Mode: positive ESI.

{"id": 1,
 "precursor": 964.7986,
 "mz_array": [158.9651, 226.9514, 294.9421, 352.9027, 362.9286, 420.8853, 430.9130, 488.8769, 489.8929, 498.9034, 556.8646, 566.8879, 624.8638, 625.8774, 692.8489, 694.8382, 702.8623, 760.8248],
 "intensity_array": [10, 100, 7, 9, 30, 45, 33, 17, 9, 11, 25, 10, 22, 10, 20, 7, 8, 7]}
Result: Reads as salt cluster ion (C13H13O26ClNa15+). Retention 13.2 min.

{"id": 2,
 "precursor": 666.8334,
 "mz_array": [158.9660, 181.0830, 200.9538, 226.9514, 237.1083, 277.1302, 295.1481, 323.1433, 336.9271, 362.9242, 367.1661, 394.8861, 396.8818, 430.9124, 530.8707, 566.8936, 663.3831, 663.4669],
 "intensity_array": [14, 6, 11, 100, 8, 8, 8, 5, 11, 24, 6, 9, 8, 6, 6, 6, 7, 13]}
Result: Reads as inorganic or metal-containing ion. Retention 12.5 min.

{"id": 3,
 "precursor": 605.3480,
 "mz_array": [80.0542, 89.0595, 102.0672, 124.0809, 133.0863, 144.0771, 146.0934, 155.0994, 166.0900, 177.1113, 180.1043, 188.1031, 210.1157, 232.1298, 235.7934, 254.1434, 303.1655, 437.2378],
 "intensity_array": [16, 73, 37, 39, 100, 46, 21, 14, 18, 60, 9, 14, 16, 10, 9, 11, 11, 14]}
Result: Low-mass fragments fit 144.0771 C5H10N3O2+, 133.0863 C6H13O3+, 89.0595 C4H9O2+. Retention 4.8 min.

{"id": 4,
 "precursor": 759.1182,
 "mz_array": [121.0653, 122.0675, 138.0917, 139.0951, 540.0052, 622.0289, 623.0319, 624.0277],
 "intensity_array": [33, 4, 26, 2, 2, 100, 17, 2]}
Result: Low-mass fragments fit 138.0917 C8H12NO+, 121.0653 C8H9O+. Retention 0.6 min.

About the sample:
Source: Homo sapiens
Acquired on: maXis
Material: feces
Clinical group: Crohn's disease
Study: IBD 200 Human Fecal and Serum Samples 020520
